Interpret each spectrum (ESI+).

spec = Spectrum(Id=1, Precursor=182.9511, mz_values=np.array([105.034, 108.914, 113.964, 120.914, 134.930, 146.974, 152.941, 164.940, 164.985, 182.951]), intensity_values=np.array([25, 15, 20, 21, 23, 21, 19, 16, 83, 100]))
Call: Reads as inorganic or metal-containing ion. It comes off at 0.3 min.

spec = Spectrum(Id=2, Precursor=186.0767, mz_values=np.array([57.034, 75.045, 93.055, 94.059, 112.029, 126.055, 132.026, 138.055, 141.031, 144.066]), intensity_values=np.array([69, 65, 100, 16, 11, 12, 17, 39, 36, 17]), label=["C3H5O+", "C3H7O2+", "C3H9O3+", "", "", "C6H8NO2+", "", "C7H8NO2+", "", "C6H10NO3+"])
Call: Tentative composition C8H12NO4+. It comes off at 0.3 min.

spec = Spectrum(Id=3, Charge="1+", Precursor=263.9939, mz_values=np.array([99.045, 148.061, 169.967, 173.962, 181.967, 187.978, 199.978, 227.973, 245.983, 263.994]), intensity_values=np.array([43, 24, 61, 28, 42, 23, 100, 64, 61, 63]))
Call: Reads as inorganic or metal-containing ion. It comes off at 0.3 min.

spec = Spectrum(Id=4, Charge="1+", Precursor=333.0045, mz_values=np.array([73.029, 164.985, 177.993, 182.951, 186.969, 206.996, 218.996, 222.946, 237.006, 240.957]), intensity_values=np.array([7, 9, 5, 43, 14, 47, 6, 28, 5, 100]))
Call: Reads as inorganic or metal-containing ion. It comes off at 0.3 min.

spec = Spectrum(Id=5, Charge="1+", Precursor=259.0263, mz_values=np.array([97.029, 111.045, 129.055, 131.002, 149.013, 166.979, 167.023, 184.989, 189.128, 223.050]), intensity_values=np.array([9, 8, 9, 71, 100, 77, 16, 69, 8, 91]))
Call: Reads as metal adduct ion. It comes off at 0.3 min.

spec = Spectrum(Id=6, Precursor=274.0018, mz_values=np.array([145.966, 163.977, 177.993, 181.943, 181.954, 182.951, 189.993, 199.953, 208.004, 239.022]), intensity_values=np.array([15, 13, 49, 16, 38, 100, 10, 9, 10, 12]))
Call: Reads as inorganic or metal-containing ion. It comes off at 0.3 min.

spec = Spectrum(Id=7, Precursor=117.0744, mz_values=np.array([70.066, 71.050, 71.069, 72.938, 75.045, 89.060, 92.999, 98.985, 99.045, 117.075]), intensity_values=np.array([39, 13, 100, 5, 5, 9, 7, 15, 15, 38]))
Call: Composition C5H10NO2+; not identified further. What was isolated is the M+1 isotope of that ion. It comes off at 0.3 min.

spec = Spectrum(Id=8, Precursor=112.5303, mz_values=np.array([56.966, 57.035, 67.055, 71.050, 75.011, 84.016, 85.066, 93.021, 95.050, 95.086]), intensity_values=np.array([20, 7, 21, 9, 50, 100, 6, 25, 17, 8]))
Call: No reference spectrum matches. No confident formula. It comes off at 0.3 min.

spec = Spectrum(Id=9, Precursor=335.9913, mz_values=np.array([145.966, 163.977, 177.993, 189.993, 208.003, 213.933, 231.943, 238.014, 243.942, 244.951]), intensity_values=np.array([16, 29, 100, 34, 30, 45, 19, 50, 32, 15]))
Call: Reads as inorganic or metal-containing ion. It comes off at 0.3 min.

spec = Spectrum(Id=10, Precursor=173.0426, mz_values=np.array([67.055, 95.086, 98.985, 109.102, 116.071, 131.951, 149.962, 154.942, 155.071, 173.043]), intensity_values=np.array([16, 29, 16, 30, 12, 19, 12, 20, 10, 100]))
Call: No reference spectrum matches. No confident formula. It comes off at 0.3 min.

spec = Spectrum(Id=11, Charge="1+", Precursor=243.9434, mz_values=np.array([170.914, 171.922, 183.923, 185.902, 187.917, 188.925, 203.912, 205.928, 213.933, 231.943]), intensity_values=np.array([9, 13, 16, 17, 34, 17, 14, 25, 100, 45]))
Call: Reads as inorganic or metal-containing ion. It comes off at 0.3 min.

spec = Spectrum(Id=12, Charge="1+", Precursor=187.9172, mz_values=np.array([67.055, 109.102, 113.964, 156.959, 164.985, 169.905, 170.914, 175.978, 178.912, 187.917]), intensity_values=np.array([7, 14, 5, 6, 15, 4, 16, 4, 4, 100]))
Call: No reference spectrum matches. No confident formula. It comes off at 0.3 min.

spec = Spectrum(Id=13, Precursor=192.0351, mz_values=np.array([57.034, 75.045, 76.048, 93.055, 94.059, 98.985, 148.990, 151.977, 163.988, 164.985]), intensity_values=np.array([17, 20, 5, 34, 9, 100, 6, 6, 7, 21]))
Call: Reads as inorganic or metal-containing ion. It comes off at 0.3 min.

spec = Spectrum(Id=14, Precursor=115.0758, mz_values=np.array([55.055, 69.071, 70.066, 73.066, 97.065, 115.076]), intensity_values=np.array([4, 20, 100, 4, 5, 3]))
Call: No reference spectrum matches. No confident formula. Precursor loses CH2O2 to 69.071. Small ions: 97.065 C6H9O+, 70.066 C4H8N+, 69.071 C5H9+. Possible markers: 70.066 (proline immonium). It comes off at 0.3 min.

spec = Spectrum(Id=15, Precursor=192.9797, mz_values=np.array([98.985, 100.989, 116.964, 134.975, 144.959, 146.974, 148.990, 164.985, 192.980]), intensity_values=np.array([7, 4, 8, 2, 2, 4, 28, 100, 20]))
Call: Reads as inorganic or metal-containing ion. It comes off at 0.4 min.

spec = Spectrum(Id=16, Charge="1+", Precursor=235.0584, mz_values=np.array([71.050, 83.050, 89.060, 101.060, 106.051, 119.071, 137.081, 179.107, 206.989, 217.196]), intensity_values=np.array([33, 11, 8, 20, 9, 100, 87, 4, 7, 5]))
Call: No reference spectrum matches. Formula candidates: C7H16KO6+ 0.13. Precursor loses H3PO4 to 137.081. Small ions: 106.051 C3H8NO3+, 101.060 C5H9O2+, 89.060 C4H9O2+, 83.050 C5H7O+, 71.050 C4H7O+. It comes off at 0.4 min.

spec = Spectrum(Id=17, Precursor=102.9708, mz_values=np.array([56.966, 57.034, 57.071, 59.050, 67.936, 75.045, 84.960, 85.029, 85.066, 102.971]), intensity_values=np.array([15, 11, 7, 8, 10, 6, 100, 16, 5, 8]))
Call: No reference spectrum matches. No confident formula. Precursor loses H2O to 84.960, CH2O2 to 56.966. It comes off at 0.4 min.

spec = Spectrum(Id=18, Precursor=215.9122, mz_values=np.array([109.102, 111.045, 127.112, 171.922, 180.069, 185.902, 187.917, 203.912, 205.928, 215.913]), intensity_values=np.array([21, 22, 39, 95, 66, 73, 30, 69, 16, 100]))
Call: Probably not a sample metabolite as such: iron adduct ion, FeC2H5O6Cl+. It comes off at 0.4 min.

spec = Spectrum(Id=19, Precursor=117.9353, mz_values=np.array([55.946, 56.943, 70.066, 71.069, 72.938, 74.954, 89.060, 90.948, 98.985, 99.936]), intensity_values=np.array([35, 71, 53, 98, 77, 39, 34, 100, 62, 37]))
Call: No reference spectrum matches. No confident formula. It comes off at 0.4 min.

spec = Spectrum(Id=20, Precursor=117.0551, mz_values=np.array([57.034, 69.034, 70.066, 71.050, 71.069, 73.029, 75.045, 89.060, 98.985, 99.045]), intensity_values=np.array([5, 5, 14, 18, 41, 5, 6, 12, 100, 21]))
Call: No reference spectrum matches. No confident formula. Precursor loses H2O to 99.045, CO to 89.060, CH2O2 to 71.050. Small ions: 99.045 C5H7O2+, 89.060 C4H9O2+, 75.045 C3H7O2+, 73.029 C3H5O2+, 71.050 C4H7O+, 69.034 C4H5O+, 57.034 C3H5O+. It comes off at 0.4 min.

spec = Spectrum(Id=21, Precursor=190.1080, mz_values=np.array([57.034, 60.082, 75.045, 85.029, 93.055, 98.985, 131.034, 162.989, 190.108]), intensity_values=np.array([25, 5, 28, 2, 49, 100, 2, 4, 18]), label=["C3H5O+", "C3H10N+", "C3H7O2+", "", "C3H9O3+", "", "", "", "C8H16NO4+ (precursor)"])
Call: Tentative composition C8H16NO4+. It comes off at 0.4 min.
Ranked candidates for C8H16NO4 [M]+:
  2,3-diformyloxypropyl(trimethyl)azanium, C[N+](C)(C)CC(COC=O)OC=O (0.21)
  something else (0.79)

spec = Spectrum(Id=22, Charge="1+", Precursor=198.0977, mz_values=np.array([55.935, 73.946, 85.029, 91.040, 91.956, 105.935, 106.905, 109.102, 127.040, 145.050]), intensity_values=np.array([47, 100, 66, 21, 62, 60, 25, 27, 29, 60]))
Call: C6H16NO6+; most likely C6H12O6 as [M+NH4]+. No structure assigned. Some main peaks are unassigned, so the spectrum may be mixed. It comes off at 0.4 min.

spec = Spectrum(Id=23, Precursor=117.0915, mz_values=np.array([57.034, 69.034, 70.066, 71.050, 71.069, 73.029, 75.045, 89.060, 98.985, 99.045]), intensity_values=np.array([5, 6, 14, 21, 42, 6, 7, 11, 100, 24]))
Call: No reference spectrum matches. No confident formula. Precursor loses C2H4 to 89.060, C2H6O to 71.050. Small ions: 89.060 C4H9O2+, 75.045 C3H7O2+, 73.029 C3H5O2+, 71.050 C4H7O+, 70.066 C4H8N+. It comes off at 0.4 min.

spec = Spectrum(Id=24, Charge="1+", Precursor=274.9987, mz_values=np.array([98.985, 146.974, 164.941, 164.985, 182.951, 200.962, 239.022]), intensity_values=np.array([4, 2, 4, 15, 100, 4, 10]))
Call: Reads as inorganic or metal-containing ion. It comes off at 0.4 min.

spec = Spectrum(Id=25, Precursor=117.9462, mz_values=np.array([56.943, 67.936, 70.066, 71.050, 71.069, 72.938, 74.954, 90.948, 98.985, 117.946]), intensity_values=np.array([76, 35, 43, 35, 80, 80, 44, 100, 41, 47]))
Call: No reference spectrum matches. No confident formula. It comes off at 0.4 min.

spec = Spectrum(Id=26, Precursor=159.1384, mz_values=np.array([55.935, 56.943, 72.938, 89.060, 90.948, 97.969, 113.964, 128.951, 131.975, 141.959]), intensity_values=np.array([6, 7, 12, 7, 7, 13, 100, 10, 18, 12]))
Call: C9H19O2+; most likely C9H18O2 as [M+H]+. No structure assigned. Some main peaks are unassigned, so the spectrum may be mixed. It comes off at 0.4 min.

spec = Spectrum(Id=27, Precursor=173.0925, mz_values=np.array([67.055, 70.066, 95.086, 109.102, 113.941, 116.071, 127.087, 131.951, 149.962, 173.093]), intensity_values=np.array([6, 16, 10, 11, 5, 100, 8, 9, 7, 34]), label=["C5H7+", "C4H8N+", "", "", "", "C5H10NO2+", "C6H11N2O+", "", "", "C7H13N2O3+ (precursor)"])
Call: [M+H]+ of C7H12N2O3; a weak lead is Glycyl-L-proline, NCC(=O)N1CCCC1C(=O)O or something close to it. Class: Carboxylic acids and derivatives. It comes off at 0.4 min.
Ranked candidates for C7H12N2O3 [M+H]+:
  Glycyl-L-proline, NCC(=O)N1CCCC1C(=O)O (0.65)
  something else (0.35)

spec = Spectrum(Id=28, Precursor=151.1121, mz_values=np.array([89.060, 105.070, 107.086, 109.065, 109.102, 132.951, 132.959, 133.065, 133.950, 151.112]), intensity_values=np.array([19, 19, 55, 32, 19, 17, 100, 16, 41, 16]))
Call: Composition C10H15O+; not identified further. It comes off at 0.4 min.

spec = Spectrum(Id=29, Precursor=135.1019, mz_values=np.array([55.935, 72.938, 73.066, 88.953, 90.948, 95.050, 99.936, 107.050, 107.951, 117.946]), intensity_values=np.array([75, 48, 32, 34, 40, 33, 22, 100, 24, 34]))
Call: C6H15O3+; most likely C6H14O3 as [M+H]+. No structure assigned. Some main peaks are unassigned, so the spectrum may be mixed. It comes off at 0.4 min.

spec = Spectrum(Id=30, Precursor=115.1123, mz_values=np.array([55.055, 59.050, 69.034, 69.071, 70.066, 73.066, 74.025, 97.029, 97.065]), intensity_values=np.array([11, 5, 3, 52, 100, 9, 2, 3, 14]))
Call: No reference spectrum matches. No confident formula. Precursor loses C2H6O to 69.071. Small ions: 73.066 C4H9O+, 70.066 C4H8N+, 69.071 C5H9+, 55.055 C4H7+. Possible markers: 70.066 (proline immonium). It comes off at 0.4 min.

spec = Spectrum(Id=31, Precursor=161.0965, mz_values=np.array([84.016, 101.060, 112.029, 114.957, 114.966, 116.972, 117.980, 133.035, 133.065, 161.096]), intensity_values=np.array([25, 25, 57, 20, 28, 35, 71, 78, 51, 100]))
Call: Tentative composition C11H13O+. Some main peaks are unassigned, so the spectrum may be mixed. It comes off at 0.4 min.

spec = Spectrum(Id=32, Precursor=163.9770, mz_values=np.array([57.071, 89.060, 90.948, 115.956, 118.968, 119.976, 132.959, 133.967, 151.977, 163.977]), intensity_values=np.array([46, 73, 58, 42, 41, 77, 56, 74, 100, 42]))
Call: Reads as inorganic or metal-containing ion. It comes off at 0.5 min.

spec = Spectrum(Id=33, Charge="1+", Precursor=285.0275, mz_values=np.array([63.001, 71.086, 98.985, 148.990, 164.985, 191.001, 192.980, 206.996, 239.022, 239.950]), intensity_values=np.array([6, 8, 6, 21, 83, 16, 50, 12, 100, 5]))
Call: Probably not a sample metabolite as such: iron adduct ion, FeC7H17O8+. It comes off at 0.5 min.

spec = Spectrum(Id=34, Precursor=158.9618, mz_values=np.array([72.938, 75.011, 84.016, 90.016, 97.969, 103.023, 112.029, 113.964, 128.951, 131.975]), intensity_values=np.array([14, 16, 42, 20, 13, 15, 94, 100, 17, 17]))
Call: Probably not a sample metabolite as such: iron adduct ion, FeC3H5NO3+. It comes off at 0.5 min.

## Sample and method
Organism: Mus musculus
MS platform: Q-Exactive
Study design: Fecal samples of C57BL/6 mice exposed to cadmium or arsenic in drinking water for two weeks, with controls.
Strain: C57BL/6
Time: 2 weeks exposure
Method: nanoLC Q-Exactive positive DDA
Material: feces
Medium: drinking water
Dataset: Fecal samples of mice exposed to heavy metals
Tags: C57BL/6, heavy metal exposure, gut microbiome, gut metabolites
